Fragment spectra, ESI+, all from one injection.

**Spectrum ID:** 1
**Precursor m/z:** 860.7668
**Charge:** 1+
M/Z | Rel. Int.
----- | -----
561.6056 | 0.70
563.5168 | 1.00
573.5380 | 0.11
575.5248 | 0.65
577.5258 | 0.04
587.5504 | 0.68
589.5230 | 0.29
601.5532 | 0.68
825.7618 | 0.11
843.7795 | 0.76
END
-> Ion formula C54H102NO6+; adduct and structure open. This scan alone may not settle the call. It comes off at 27.4 min.

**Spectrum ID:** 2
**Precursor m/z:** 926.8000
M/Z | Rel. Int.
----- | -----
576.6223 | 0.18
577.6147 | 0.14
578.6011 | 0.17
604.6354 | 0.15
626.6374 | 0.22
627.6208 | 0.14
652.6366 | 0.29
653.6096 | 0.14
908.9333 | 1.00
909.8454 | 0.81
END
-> Best ion formula, uncertain: C59H106NO6+. The selected precursor is its M+2 isotope peak. It comes off at 27.4 min.

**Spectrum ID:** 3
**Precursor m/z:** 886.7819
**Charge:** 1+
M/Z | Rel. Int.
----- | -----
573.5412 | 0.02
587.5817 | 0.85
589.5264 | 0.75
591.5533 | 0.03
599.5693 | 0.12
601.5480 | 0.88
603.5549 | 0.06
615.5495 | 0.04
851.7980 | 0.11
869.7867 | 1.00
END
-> Best ion formula, uncertain: C56H104NO6+. It comes off at 27.4 min.

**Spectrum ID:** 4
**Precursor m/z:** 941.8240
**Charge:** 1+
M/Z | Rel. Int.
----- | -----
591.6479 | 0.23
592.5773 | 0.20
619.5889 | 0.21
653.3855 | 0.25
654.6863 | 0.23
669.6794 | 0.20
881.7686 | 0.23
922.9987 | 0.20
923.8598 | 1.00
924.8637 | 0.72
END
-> Ion formula C59H109N2O6+; adduct and structure open. This ion alone may not settle the call. It comes off at 27.7 min.

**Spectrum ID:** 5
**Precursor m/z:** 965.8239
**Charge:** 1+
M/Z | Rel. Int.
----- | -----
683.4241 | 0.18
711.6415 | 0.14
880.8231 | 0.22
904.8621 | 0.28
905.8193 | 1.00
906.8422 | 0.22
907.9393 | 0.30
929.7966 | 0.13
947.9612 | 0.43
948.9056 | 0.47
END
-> Best ion formula, uncertain: C61H109N2O6+. This ion alone may not settle the call. It comes off at 27.5 min.

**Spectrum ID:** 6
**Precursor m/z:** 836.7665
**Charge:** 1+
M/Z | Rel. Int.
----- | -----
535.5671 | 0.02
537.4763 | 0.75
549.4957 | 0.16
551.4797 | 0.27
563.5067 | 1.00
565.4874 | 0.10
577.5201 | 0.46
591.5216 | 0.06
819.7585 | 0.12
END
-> Ion formula C52H102NO6+; adduct and structure open. It comes off at 27.8 min.

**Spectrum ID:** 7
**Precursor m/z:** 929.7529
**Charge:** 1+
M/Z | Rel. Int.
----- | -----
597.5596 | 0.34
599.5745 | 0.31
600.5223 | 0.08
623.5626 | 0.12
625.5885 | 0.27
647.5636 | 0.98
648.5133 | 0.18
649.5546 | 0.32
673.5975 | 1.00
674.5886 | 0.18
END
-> Ion formula C59H102NaO6+; adduct and structure open. This scan alone may not settle the call. It comes off at 27.4 min.

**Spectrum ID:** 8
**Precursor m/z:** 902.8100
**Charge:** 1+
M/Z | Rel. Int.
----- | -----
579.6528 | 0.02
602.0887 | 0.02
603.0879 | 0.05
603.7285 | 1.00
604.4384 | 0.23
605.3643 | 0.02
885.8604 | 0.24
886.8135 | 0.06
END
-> Best ion formula, uncertain: C57H108NO6+. This scan alone may not settle the call. It comes off at 27.9 min.

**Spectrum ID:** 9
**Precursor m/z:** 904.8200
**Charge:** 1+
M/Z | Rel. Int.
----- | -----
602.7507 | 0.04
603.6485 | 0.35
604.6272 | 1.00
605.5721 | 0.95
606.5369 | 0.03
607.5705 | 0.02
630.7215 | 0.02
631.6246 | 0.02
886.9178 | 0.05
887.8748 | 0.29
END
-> Best ion formula, uncertain: C57H108NO6+. The selected precursor is its M+2 isotope peak. It comes off at 28.0 min.

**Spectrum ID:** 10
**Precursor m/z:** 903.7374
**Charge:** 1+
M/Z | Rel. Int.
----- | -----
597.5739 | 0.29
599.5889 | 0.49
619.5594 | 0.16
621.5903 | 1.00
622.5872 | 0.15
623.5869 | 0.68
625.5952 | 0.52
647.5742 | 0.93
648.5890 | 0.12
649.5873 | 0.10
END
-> Ion formula C57H100NaO6+; adduct and structure open. This scan alone may not settle the call. It comes off at 27.4 min.

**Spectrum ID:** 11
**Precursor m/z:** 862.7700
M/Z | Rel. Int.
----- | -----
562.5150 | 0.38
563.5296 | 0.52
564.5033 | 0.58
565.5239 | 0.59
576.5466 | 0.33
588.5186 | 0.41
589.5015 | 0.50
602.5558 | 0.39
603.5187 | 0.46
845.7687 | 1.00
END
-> Best ion formula, uncertain: C54H102NO6+. The selected precursor is its M+2 isotope peak. It comes off at 27.4 min.

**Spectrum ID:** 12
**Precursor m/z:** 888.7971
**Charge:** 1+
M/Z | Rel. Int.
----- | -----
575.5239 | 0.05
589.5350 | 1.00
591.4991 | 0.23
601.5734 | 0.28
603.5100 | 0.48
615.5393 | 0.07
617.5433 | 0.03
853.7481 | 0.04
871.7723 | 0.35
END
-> Best ion formula, uncertain: C56H106NO6+. It comes off at 27.8 min.

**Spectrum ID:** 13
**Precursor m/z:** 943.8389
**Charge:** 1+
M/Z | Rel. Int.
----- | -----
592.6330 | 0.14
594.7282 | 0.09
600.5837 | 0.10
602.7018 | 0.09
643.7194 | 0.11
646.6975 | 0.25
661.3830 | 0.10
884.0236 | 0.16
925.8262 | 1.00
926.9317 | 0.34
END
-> Best ion formula, uncertain: C59H111N2O6+. This ion alone may not settle the call. It comes off at 28.1 min.

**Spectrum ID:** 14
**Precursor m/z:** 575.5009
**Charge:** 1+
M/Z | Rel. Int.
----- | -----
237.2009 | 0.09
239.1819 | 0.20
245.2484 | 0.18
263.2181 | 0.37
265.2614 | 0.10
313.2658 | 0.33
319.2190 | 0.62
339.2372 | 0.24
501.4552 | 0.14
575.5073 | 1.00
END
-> No confident match or formula. It comes off at 27.7 min.

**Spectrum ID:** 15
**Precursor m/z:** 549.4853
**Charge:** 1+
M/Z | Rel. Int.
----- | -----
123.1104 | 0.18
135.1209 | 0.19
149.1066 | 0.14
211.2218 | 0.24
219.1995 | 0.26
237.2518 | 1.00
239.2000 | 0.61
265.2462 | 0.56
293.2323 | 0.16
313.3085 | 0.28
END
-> Best ion formula, uncertain: C35H65O4+. It comes off at 27.6 min.

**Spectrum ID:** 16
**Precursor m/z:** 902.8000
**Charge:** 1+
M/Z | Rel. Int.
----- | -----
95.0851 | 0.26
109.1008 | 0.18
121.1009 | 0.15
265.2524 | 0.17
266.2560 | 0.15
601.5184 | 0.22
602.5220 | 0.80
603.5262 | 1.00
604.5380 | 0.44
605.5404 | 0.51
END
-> Fragments with one fitting formula: 121.1009 C9H13+, 109.1008 C8H13+, 95.0851 C7H11+. It comes off at 27.6 min.

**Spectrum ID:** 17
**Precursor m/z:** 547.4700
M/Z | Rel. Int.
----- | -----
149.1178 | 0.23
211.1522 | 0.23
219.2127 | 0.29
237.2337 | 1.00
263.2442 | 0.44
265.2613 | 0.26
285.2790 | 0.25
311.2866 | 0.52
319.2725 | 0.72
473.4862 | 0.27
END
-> Ion formula C35H63O4+; adduct and structure open. This scan alone may not settle the call. Some main peaks are unassigned, so the spectrum may be mixed. It comes off at 27.1 min.

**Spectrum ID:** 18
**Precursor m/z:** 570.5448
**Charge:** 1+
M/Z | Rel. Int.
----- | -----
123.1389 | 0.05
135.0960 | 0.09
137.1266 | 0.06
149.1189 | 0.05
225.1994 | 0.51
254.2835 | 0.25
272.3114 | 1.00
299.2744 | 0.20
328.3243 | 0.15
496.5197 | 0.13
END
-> Best ion formula, uncertain: C35H72NO4+. This scan alone may not settle the call. It comes off at 27.5 min.

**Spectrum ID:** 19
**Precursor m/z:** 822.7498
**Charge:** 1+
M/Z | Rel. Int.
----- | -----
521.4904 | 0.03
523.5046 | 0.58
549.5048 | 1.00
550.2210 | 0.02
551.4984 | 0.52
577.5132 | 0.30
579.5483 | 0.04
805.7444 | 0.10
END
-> Ion formula C51H100NO6+; adduct and structure open. It comes off at 27.7 min.

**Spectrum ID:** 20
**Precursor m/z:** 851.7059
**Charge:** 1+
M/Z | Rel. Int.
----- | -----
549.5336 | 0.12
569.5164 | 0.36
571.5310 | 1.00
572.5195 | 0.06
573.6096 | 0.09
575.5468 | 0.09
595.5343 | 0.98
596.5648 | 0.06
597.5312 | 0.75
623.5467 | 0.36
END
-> Ion formula C53H96NaO6+; adduct and structure open. This scan alone may not settle the call. It comes off at 27.2 min.

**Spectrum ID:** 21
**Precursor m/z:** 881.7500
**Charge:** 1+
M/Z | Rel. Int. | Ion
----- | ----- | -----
577.5548 | 0.12 | C38H73O3+
579.5585 | 0.05 | 
580.5546 | 0.06 | 
581.5471 | 0.04 | C37H73O4+
599.5335 | 1.00 | C38H72NaO3+
600.5020 | 0.07 | 
603.5611 | 0.07 | 
606.5845 | 0.04 | 
625.5428 | 0.73 | 
626.5201 | 0.05 | 
END
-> Likely formula C55H102O6 ([M+Na]+, ion C55H102NaO6+). This scan alone may not settle the call. It comes off at 28.0 min.

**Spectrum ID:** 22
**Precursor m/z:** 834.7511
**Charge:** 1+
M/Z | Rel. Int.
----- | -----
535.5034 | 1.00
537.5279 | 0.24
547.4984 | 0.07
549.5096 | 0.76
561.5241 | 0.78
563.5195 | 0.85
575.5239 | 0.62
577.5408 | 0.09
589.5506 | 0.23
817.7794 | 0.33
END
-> Ion formula C52H100NO6+; adduct and structure open. This scan alone may not settle the call. It comes off at 27.3 min.

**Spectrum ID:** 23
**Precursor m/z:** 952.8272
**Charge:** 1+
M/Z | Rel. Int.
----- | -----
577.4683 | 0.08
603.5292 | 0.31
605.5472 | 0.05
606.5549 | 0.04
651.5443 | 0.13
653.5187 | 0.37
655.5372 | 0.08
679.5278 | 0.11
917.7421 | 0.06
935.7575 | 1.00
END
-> Best ion formula, uncertain: C61H110NO6+. Some main peaks are unassigned, so the spectrum may be mixed. It comes off at 27.9 min.

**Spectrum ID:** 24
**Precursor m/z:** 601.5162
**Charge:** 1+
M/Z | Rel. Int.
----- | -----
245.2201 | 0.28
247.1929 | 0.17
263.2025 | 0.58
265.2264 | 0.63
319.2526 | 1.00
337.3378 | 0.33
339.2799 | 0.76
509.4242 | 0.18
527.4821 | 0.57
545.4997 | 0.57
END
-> Best ion formula, uncertain: C39H69O4+. This scan alone may not settle the call. Some main peaks are unassigned, so the spectrum may be mixed. It comes off at 27.8 min.

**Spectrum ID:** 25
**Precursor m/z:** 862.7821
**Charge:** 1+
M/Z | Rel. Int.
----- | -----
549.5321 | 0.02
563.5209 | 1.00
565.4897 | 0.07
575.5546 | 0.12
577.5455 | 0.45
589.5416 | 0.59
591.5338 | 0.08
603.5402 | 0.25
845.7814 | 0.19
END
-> Best ion formula, uncertain: C54H104NO6+. It comes off at 27.8 min.

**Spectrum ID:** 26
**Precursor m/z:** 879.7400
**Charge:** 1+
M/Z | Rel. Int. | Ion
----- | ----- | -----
575.5577 | 0.08 | 
577.5684 | 0.10 | 
578.5616 | 0.07 | 
579.5665 | 0.07 | 
597.5269 | 0.84 | 
599.5392 | 0.64 | C40H71O3+
601.5380 | 0.09 | C36H73O6+
623.5344 | 1.00 | C40H72NaO3+
625.5562 | 0.08 | C42H73O3+
861.8303 | 0.08 | 
END
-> Likely formula C55H100O6 ([M+Na]+, ion C55H100NaO6+). This scan alone may not settle the call. It comes off at 27.6 min.

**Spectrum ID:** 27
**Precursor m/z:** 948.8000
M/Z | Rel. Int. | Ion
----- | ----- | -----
339.2755 | 0.04 | 
601.5598 | 0.20 | 
603.5133 | 1.00 | C42H67O2+
625.5282 | 0.06 | 
627.5264 | 0.11 | 
647.5155 | 0.05 | 
649.5297 | 0.20 | 
651.5125 | 0.06 | 
913.7992 | 0.04 | 
931.7781 | 0.42 | 
END
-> Best ion formula, uncertain: C61H106NO6+. It comes off at 27.3 min.

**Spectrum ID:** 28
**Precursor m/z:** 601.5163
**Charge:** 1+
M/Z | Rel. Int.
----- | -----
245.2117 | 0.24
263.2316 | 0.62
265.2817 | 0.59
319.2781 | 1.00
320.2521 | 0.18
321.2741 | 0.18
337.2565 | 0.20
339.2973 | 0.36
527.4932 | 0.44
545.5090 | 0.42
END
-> Best ion formula, uncertain: C39H69O4+. Some main peaks are unassigned, so the spectrum may be mixed. It comes off at 27.2 min.

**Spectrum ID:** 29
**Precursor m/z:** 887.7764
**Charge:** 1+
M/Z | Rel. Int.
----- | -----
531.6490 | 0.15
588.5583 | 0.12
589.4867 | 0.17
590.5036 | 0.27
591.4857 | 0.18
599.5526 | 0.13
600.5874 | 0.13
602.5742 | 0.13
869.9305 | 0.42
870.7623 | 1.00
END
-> Best ion formula, uncertain: C55H103N2O6+. This ion alone may not settle the call. It comes off at 27.1 min.

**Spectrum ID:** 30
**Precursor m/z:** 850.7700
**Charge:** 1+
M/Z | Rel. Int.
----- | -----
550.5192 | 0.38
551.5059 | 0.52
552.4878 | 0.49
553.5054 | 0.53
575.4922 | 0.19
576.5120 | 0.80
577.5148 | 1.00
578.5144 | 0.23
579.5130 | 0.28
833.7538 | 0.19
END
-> Best ion formula, uncertain: C53H102NO6+. The selected precursor is its M+2 isotope peak. It comes off at 27.7 min.

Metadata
Organism: Homo sapiens
Acquired on: LTQ Velos ETD
Preparation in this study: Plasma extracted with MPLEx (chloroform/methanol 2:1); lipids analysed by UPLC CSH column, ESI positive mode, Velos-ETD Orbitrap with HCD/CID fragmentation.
Material: blood plasma
Method: LC-MS/MS lipidomics, positive mode
Clinical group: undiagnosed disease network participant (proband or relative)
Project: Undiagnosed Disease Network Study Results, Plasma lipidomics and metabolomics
